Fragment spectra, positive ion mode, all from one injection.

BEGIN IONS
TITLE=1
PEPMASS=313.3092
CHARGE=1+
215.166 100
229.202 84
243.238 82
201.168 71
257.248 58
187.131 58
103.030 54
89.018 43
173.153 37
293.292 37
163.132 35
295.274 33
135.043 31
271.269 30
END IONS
Ion formula probably C20H41O2+. Some main peaks are unassigned, so the spectrum may be mixed. Observed at 49.2 min.

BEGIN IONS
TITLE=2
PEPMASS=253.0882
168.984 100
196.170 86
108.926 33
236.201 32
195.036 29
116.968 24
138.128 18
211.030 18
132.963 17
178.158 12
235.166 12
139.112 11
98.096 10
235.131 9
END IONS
Low-mass fragments fit 139.112 C9H15O+. Observed at 49.2 min.

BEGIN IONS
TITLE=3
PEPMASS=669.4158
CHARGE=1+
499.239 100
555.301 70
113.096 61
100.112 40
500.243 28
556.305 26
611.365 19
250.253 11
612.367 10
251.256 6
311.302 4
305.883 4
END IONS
Low-mass fragments fit 113.096 C7H13O+, 100.112 C6H14N+. Observed at 49.8 min.

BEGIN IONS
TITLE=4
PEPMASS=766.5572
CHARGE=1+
184.073 100 C5H15NO4P+
156.138 14 C9H18NO+
195.036 10
116.968 5
155.011 5 C3H8O5P+
499.239 5
91.054 5 C7H7+
125.000 5 C2H6O4P+
146.982 5
131.085 4 C10H11+
END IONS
Ion formula probably C40H81NO10P+. Class: Glycerophospholipids. Estimated probability 0.81. Observed at 49.8 min.

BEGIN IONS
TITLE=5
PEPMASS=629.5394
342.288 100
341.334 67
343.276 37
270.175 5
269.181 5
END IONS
Ion formula probably C41H71O4+. What was isolated is the M+2 isotope of that ion. Observed at 50.1 min.

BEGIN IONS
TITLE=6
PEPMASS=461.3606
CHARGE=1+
149.023 100 C8H5O3+
END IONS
Tentatively 1-O-decyl 2-O-(9-methyldecyl) benzene-1,2-dicarboxylate, CCCCCCCCCCOC(=O)c1ccccc1C(=O)OCCCCCCCCC(C)C or a related isomer (C29H48O4, [M+H]+). Class: Benzene and substituted derivatives. Estimated probability 0.52. Observed at 50.2 min.
Structure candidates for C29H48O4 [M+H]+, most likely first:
- 1-O-decyl 2-O-undecyl benzene-1,2-dicarboxylate, CCCCCCCCCCCOC(=O)c1ccccc1C(=O)OCCCCCCCCCC: 0.25
- CCCCCCCCCCCCCCOC(=O)c1ccccc1C(=O)OC(C(C)C)C(C)C: 0.04
- 2-O-heptan-2-yl 1-O-tetradecyl benzene-1,2-dicarboxylate, CCCCCCCCCCCCCCOC(=O)c1ccccc1C(=O)OC(C)CCCCC: 0.03
- 1-O-decyl 2-O-(9-methyldecyl) benzene-1,2-dicarboxylate, CCCCCCCCCCOC(=O)c1ccccc1C(=O)OCCCCCCCCC(C)C: 0.03
- something else: 0.65

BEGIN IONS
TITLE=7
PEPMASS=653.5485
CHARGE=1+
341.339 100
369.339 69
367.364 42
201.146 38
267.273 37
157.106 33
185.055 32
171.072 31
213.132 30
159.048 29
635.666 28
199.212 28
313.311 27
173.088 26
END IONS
Ion formula C43H73O4+; adduct and structure open. A better scan would help confirm this. Some main peaks are unassigned, so the spectrum may be mixed. Observed at 50.5 min.

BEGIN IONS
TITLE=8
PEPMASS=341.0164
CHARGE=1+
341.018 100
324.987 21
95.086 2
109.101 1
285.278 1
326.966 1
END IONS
Formula candidates: C14H14ClN2O2S2+ (score 0.31, explains 81%); C18H14BrO2+ (score 0.21, explains 74%); C10H13O11S+ (score 0.16, explains 81%). Low-mass fragments fit 109.101 C8H13+, 95.086 C7H11+. Observed at 50.6 min.

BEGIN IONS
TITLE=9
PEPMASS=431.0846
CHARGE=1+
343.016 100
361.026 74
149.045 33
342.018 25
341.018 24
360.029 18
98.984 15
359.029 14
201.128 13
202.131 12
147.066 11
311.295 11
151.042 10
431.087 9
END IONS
Likely metal adduct ion. Estimated probability 0.54. Observed at 50.6 min.

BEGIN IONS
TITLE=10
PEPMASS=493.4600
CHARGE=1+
97.101 100 C7H13+
403.394 96 C28H51O+ (loss of C4H10O2)
111.117 75 C8H15+
493.461 61 precursor
421.404 59 C28H53O2+ (loss of C4H8O)
95.085 55 C7H11+
109.101 48 C8H13+
393.409 48 C27H53O+ (loss of C5H8O2)
123.117 37 C9H15+
125.133 33 C9H17+
385.383 32
375.399 25 C27H51+ (loss of C5H10O3)
137.133 23 C10H17+
135.117 19 C10H15+
END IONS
Ion formula probably C32H61O3+. Another ion of the same compound would help confirm this. Estimated probability 0.57. Observed at 50.8 min.

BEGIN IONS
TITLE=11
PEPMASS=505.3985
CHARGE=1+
123.117 100 C9H15+
109.101 68 C8H13+
137.133 63 C10H17+
487.464 62
341.372 58
433.365 55
102.082 46
360.789 46
102.116 43
END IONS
Ion formula probably C30H53N2O4+. Estimated probability 0.56. Observed at 51.0 min.

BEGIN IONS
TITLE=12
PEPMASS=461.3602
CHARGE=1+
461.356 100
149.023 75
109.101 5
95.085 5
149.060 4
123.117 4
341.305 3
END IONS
Formula candidates: C29H49O4+ (score 0.81, explains 77%). If C29H49O4+: main product ions: 341.305 C21H41O3+, 149.060 C9H9O2+, 149.023 C8H5O3+, 123.117 C9H15+, 109.101 C8H13+, 95.085 C7H11+. Observed at 51.3 min.

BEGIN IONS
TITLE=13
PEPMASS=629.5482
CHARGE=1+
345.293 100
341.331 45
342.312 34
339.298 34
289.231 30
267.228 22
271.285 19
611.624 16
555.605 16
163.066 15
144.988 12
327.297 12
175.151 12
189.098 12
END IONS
Ion formula probably C41H73O4+. Some main peaks are unassigned, so the spectrum may be mixed. Observed at 51.4 min.

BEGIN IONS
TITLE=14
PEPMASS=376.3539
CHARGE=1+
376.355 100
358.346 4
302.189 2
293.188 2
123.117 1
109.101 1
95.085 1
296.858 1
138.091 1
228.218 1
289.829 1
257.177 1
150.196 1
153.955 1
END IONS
Mass differences fit H2O to 358.346. Low-mass fragments fit 138.091 C8H12NO+, 123.117 C9H15+, 109.101 C8H13+, 95.085 C7H11+. Observed at 51.4 min.

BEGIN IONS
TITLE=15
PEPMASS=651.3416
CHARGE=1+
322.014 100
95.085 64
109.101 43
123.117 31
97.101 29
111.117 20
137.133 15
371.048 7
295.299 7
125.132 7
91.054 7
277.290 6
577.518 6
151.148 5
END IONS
Formula candidates: C40H47N2O6+ (score 0.15, explains 85%). Low-mass fragments fit 151.148 C11H19+, 137.133 C10H17+, 125.132 C9H17+, 123.117 C9H15+, 111.117 C8H15+, 109.101 C8H13+, 97.101 C7H13+, 95.085 C7H11+, 91.054 C7H7+. Observed at 51.6 min.

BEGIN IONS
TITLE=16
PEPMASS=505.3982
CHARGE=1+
266.284 100 C18H36N+
109.101 49 C8H13+
95.085 39 C7H11+
256.262 36
449.356 26
447.365 24
123.117 22 C9H15+
162.096 21
357.011 19
97.101 19 C7H13+
125.985 17
238.791 17
93.069 16
391.833 16
END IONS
Ion formula probably C30H53N2O4+. Estimated probability 0.74. Observed at 52.1 min.

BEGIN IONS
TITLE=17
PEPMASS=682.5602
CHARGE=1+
264.269 100 C18H34N+
252.269 11 C17H34N+
282.280 10 C18H36NO+
504.515 5 C34H66NO+ (loss of C6H10O6)
520.510 5 C34H66NO2+ (loss of C6H10O5)
END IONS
Probably HexCer 34:1;O2, C40H77NO8, as [M+H-H2O]+. Estimated probability 0.81. Observed at 52.2 min.

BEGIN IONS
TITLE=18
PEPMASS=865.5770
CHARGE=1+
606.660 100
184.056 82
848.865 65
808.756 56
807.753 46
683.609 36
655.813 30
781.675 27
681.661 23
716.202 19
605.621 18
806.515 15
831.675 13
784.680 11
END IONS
Ion formula probably C45H86O13P+. Another ion of the same compound would help confirm this. Some main peaks are unassigned, so the spectrum may be mixed. Observed at 52.8 min.

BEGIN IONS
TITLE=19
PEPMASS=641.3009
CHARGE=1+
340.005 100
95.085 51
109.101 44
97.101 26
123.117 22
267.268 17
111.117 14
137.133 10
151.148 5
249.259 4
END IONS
Low-mass fragments fit 151.148 C11H19+, 137.133 C10H17+, 123.117 C9H15+, 111.117 C8H15+, 109.101 C8H13+, 97.101 C7H13+, 95.085 C7H11+. Observed at 52.8 min.

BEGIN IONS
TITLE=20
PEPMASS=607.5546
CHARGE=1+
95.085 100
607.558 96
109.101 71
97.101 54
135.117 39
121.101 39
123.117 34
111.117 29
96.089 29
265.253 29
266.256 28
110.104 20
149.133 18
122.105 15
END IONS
Formula candidates: C41H71N2O+ (score 0.14, explains 67%). Low-mass fragments fit 149.133 C11H17+, 135.117 C10H15+, 123.117 C9H15+, 121.101 C9H13+, 111.117 C8H15+, 109.101 C8H13+, 97.101 C7H13+, 95.085 C7H11+. Observed at 52.9 min.

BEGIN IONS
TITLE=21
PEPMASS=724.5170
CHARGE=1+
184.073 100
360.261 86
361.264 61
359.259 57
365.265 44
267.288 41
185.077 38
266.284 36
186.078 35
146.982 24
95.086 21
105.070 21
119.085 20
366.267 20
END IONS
Ion formula probably C41H73NO7P+. Class: Glycerophospholipids. What was isolated is the M+2 isotope of that ion. Estimated probability 0.87. Observed at 53.2 min.

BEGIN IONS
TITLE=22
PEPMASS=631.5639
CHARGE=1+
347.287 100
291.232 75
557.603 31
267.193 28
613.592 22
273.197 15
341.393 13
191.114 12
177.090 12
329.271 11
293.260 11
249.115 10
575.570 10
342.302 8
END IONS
Ion formula C41H75O4+; adduct and structure open. A better scan would help confirm this. Some main peaks are unassigned, so the spectrum may be mixed. Observed at 53.4 min.

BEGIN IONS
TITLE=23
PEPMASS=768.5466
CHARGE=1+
146.982 100 C2H5NaO4P+
184.074 50
563.504 31
585.486 21
95.085 7 C7H11+
564.507 6
109.101 5 C8H13+
END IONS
Ion C41H80NNaO8P+, likely [M+Na]+ of C41H80NO8P; structure open. Class: Glycerophospholipids. Estimated probability 0.72. Observed at 53.7 min.

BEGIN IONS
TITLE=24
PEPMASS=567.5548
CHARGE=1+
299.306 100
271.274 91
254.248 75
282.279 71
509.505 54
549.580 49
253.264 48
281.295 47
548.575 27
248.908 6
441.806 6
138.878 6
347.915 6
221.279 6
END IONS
Likely inorganic or metal-containing ion. A better scan would help confirm this. Estimated probability 0.78. Observed at 54.1 min.

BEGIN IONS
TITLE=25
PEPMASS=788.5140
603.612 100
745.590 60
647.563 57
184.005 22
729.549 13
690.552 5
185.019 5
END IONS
Ion formula probably C43H76NNaO8P+. A better scan would help confirm this. Some main peaks are unassigned, so the spectrum may be mixed. Observed at 54.2 min.

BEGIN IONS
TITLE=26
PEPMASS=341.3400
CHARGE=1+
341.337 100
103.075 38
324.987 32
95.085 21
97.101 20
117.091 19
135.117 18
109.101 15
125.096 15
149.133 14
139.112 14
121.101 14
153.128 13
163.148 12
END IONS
Low-mass fragments fit 139.112 C9H15O+, 135.117 C10H15+, 125.096 C8H13O+, 121.101 C9H13+, 117.091 C6H13O2+, 109.101 C8H13+, 97.101 C7H13+, 95.085 C7H11+. Observed at 54.4 min.

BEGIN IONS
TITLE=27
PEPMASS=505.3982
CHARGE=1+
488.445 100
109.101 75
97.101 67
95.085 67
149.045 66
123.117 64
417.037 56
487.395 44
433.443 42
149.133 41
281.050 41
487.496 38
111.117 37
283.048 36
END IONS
Low-mass fragments fit 149.133 C11H17+, 123.117 C9H15+, 111.117 C8H15+, 109.101 C8H13+, 97.101 C7H13+, 95.085 C7H11+. Observed at 54.4 min.

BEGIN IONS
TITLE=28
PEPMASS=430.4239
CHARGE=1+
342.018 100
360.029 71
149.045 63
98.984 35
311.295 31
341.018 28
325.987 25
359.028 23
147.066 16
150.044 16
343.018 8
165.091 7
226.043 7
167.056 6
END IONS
Ion formula probably C26H56NO3+. Another ion of the same compound would help confirm this. Some main peaks are unassigned, so the spectrum may be mixed. Observed at 54.5 min.

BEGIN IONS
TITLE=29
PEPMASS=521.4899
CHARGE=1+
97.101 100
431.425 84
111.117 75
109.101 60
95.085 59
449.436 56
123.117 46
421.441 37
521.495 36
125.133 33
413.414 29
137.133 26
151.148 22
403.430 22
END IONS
Formula candidates: C34H65O3+ (score 0.64, explains 95%). If C34H65O3+: fragment formulas: 449.436 C30H57O2+, 431.425 C30H55O+, 421.441 C29H57O+, 403.430 C29H55+, 151.148 C11H19+, 137.133 C10H17+, 125.133 C9H17+, 123.117 C9H15+, 111.117 C8H15+, 109.101 C8H13+, 97.101 C7H13+, 95.085 C7H11+. Observed at 54.8 min.

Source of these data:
Organism or sample type: Homo sapiens
Mass spectrometer: LTQ Orbitrap Velos
Run details: time: 18 hours; material: Calu-3 2B4 cells; treatment: MERS-CoV delta4b mutant infection; method: lipidomics, positive mode
Data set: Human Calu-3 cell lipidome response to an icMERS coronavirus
